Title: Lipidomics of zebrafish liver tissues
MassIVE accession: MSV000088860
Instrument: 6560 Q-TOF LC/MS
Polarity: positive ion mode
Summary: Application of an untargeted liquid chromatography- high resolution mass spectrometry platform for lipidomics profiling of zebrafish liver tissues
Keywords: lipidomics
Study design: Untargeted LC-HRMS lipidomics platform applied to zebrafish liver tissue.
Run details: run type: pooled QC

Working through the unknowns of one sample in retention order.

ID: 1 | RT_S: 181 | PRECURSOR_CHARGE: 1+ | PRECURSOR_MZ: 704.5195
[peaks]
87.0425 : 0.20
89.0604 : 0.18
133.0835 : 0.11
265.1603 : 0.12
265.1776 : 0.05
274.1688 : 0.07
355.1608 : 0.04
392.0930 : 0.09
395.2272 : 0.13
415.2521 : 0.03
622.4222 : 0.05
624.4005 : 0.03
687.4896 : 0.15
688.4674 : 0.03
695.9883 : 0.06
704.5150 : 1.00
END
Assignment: Tentative composition C34H74NO13+. This spectrum alone may not be enough to confirm it.

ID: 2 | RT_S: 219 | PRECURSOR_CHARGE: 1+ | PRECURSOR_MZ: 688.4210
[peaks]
160.1077 : 0.07
241.1467 : 0.04 C16H19NO+•
338.1559 : 0.13
505.3470 : 0.16
565.3361 : 0.07
629.2921 : 0.12
629.3398 : 0.35 C30H55NaO10P+ (loss of C3H9N)
630.3423 : 0.14
688.4177 : 1.00 precursor
END
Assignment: Likely the lipid PC 25:1;O2 (C33H64NO10P, [M+Na]+). Estimated probability 0.85.

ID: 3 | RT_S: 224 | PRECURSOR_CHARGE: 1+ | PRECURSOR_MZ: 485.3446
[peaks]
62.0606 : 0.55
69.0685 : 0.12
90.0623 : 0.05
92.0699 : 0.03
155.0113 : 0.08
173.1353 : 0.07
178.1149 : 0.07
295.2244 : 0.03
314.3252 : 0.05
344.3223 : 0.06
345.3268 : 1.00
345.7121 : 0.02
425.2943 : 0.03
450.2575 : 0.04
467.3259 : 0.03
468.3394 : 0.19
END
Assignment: By mass alone: 62.0606 C2H8NO+. Formula candidates: C26H49N2O4S+ (score 0.22, explains 66%).

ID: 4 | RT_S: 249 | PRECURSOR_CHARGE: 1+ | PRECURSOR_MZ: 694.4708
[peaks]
115.0744 : 0.08 C6H11O2+
184.0740 : 1.00 C5H15NO4P+
506.0507 : 0.14
524.3723 : 0.07 C26H55NO7P+
531.1970 : 0.05
600.1050 : 0.08
694.4644 : 0.24 precursor
END
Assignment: Tentative composition C35H69NO10P+. Estimated probability 0.82.
Possible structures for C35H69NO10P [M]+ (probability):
- CCCCCCCCCCCC(=O)OC1C(COP(=O)(O)OCC[N+](C)(C)C)OC(OC)C1OC(=O)CCCCCCCCCCC, p=26%
- none of these, p=74%

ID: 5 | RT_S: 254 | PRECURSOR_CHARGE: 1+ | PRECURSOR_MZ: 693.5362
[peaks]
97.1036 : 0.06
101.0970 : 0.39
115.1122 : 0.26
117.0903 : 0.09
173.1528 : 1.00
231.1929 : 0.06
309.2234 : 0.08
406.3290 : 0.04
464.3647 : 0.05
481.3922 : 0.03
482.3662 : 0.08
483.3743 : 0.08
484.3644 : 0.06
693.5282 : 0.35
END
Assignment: By mass alone: 115.1122 C7H15O+, 101.0970 C6H13O+.

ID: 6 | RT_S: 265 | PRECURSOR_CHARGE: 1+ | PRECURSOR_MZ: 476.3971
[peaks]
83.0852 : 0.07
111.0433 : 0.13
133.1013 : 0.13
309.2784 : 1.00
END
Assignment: Ion C26H54NO6+, likely [M+NH4]+ of C26H50O6; structure open. Some main peaks are unassigned, so the spectrum may be mixed.

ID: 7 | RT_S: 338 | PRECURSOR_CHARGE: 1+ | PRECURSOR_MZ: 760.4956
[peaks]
87.0422 : 0.15
155.1483 : 0.03
184.0722 : 0.36 C5H15NO4P+
328.2625 : 0.13 C22H34NO+
335.2584 : 0.16 C21H35O3+
475.0352 : 0.11
534.9742 : 0.05
547.3967 : 0.09
550.0179 : 0.08
571.5446 : 0.13
575.4893 : 0.09
577.5087 : 0.10
619.4714 : 1.00 C41H63O4+
620.4716 : 0.10
623.0673 : 0.04
649.5107 : 0.12
760.4855 : 0.06 precursor
END
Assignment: Tentative composition C43H71NO8P+. Estimated probability 0.87.

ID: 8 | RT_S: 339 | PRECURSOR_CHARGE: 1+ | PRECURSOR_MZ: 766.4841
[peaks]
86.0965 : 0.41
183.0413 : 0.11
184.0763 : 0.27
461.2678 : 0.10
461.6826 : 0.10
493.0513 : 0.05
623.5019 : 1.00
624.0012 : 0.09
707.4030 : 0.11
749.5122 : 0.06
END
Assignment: Mass differences fit C3H9N to 707.4030. By mass alone: 86.0965 C5H12N+.

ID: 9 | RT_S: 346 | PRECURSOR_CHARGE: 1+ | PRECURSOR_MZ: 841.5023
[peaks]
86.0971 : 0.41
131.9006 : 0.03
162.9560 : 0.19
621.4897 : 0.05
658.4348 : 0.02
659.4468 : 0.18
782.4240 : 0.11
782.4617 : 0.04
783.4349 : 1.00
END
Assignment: Mass differences fit C3H9N to 782.4240. By mass alone: 86.0971 C5H12N+. Commonly read as 86.0971 (leucine or isoleucine immonium), though other structures fit.

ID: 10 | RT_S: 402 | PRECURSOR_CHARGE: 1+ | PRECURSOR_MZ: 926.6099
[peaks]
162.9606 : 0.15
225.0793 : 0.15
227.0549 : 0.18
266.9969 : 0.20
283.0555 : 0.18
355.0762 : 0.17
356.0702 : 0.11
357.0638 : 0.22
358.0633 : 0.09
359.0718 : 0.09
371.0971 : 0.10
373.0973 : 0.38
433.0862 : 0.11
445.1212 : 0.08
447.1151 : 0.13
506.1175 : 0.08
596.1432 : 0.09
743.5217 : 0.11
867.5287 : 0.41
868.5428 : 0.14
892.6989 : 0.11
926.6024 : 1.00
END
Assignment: Mass differences fit C3H9N to 867.5287.

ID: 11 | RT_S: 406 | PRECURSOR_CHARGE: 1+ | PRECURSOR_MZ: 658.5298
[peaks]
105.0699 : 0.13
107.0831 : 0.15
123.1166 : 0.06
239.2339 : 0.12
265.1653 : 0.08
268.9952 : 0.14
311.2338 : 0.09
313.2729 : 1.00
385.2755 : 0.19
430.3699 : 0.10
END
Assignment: By mass alone: 123.1166 C9H15+, 105.0699 C8H9+.

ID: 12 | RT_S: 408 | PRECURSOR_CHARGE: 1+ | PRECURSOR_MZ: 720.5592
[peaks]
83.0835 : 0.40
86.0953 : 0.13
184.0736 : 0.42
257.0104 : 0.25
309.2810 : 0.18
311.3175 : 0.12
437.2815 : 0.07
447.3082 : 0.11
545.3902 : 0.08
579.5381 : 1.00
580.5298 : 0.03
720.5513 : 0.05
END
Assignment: Ion formula C39H79NO8P+; adduct and structure open.

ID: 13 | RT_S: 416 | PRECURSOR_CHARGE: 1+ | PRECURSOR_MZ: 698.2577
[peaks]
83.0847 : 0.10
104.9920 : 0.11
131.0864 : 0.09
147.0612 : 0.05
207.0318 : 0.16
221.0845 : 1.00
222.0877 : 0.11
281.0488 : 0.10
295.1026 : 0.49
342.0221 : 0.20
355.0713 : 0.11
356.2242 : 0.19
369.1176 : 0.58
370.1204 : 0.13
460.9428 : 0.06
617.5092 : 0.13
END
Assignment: Reads as siloxane background ion. Estimated probability 0.95.

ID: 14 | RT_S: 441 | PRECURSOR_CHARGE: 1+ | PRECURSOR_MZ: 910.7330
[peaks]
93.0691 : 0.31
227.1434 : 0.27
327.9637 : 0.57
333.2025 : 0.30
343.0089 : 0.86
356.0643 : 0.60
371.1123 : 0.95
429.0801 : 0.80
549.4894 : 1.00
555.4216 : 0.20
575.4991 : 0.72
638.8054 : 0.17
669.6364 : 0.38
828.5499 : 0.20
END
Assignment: Tentative composition C53H101NO8P+.
